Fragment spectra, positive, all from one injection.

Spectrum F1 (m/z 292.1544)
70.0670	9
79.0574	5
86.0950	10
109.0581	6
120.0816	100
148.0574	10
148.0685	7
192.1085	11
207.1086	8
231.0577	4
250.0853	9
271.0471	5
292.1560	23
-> Ion formula probably C16H22NO4+. Confidence 0.67. Retention time: 16.0 min.
Assigned peaks: 120.0816: C8H10N+; 292.1560: C16H22NO4+ (precursor)
Candidates for C16H23NO5 [M+H-H2O]+, with the chance of each: Fulvine, CC1C(=O)OCC2=CCN3CCC(OC(=O)C(C)C1(C)O)C23 (0.11); other (0.89)

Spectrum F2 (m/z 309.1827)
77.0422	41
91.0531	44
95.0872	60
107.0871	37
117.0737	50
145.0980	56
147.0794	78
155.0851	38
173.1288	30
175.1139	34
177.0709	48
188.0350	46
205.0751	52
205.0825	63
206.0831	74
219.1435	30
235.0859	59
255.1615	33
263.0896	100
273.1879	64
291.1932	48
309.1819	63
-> Ion formula probably C14H30O5P+. The call may need more than this one scan. Some main peaks are unassigned, so the spectrum may be mixed. Retention time: 16.0 min.

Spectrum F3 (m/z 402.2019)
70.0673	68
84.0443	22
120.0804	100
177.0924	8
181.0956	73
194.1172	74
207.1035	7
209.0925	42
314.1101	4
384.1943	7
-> Likely formula C21H27N3O5 ([M+H]+, ion C21H28N3O5+). Confidence 0.87. Retention time: 15.9 min.
Assigned peaks: 84.0443: C4H6NO+; 120.0804: C8H10N+; 177.0924: C11H13O2+; 194.1172: C11H16NO2+; 209.0925: C10H13N2O3+; 384.1943: C21H26N3O4+
Candidates for C21H27N3O5 [M+H]+, with the chance of each: CCOC(=O)C(Cc1ccccc1)NC(=O)C1CCCN1C(=O)C1CCC(=O)N1 (in silico) (0.11); other (0.89)

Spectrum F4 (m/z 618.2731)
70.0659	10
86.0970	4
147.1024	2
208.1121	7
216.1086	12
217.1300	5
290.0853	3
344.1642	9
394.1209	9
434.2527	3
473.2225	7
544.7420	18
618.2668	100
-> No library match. Formula: undetermined. Fragments with one fitting formula: 86.0970 C5H12N+, 70.0659 C4H8N+. Retention time: 15.9 min.

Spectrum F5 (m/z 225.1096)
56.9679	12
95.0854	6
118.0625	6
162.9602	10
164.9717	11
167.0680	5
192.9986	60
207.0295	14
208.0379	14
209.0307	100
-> Composition C10H18NaO4+; not identified further. Another ion of the same compound would help confirm this. Some main peaks are unassigned, so the spectrum may be mixed. Retention time: 15.9 min.

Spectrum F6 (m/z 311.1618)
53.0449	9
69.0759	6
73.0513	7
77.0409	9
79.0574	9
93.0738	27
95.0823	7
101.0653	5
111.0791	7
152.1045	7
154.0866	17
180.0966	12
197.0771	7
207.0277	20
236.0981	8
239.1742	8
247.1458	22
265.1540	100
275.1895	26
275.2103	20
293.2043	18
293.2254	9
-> Ion formula probably C20H23O3+. The call may need more than this one scan. Retention time: 15.9 min.

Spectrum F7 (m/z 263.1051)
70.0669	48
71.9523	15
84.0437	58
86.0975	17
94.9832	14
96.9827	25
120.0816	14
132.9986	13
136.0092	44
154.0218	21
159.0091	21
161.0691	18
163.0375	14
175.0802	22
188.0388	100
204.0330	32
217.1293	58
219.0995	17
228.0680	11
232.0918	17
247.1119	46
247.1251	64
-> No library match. Formula: undetermined. Precursor loses H2O + NH3 to 228.0680, C3H9N to 204.0330. Fragments with one fitting formula: 120.0816 C8H10N+, 86.0975 C5H12N+. Retention time: 16.0 min.

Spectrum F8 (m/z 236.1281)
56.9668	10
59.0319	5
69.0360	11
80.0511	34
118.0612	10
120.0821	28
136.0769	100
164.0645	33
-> Composition C13H18NO3+; not identified further. A better scan would help confirm this. Retention time: 16.0 min.

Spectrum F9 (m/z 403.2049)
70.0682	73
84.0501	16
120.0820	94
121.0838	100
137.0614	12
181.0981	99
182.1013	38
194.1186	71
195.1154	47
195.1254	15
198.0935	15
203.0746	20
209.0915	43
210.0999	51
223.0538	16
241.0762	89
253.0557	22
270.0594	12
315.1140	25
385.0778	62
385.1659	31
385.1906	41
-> Likely formula C21H27N3O5 ([M+H]+, ion C21H28N3O5+). The selected precursor is its M+1 isotope peak. Confidence 0.78. Retention time: 15.9 min.

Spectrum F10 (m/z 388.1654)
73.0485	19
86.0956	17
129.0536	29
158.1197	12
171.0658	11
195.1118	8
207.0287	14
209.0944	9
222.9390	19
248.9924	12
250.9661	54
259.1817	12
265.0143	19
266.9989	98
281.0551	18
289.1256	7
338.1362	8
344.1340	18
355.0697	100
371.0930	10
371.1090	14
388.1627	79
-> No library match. Formula: undetermined. Fragments with one fitting formula: 86.0956 C5H12N+. Retention time: 15.9 min.

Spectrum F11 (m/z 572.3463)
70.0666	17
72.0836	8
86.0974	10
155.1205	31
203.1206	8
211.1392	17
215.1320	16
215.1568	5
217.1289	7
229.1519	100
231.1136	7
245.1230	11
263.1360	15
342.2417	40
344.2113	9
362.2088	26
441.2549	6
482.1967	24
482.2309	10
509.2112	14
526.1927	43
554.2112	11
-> Ion formula probably C27H50N5O6S+. Confidence 0.57. Retention time: 16.0 min.
Assigned peaks: 86.0974: C5H12N+; 203.1206: C9H19N2OS+; 211.1392: C6H19N4O4+; 215.1320: C9H19N4S+; 215.1568: C11H23N2S+; 217.1289: C8H17N4O3+; 231.1136: C13H15N2O2+; 263.1360: C9H19N4O5+; 342.2417: C22H32NO2+; 344.2113: C15H30N5O2S+

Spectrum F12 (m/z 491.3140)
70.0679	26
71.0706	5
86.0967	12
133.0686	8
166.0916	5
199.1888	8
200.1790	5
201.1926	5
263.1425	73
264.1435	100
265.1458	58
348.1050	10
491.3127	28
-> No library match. Formula candidates: C24H47N2O6S+, score 0.15. Fragments with one fitting formula: 86.0967 C5H12N+. Retention time: 15.9 min.

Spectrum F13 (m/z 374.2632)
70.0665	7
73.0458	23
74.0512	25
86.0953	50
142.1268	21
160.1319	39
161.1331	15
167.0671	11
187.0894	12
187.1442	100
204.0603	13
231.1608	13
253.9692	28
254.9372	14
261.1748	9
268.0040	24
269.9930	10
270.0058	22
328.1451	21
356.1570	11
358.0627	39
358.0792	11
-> Ion formula probably C18H36N3O5+. Retention time: 15.9 min.

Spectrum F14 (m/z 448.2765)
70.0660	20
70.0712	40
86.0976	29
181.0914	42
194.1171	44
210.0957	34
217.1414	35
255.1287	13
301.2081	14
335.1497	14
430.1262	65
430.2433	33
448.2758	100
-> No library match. Formula: undetermined. Fragments with one fitting formula: 86.0976 C5H12N+, 70.0660 C4H8N+. Retention time: 15.9 min.

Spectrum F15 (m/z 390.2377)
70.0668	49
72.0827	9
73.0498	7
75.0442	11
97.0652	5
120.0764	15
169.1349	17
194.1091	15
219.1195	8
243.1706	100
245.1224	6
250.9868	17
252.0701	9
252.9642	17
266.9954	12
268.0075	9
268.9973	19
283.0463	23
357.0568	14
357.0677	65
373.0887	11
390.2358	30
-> Ion formula probably C21H32N3O4+. Retention time: 15.9 min.

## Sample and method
Source given for the study: vinegar
Acquired on: Agilent 5977B,  TripleTOF5600
Sample metadata: material: commercial vinegar
Dataset: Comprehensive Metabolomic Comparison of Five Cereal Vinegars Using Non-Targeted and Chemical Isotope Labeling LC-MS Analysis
Keywords: GC-MS, LC-MS
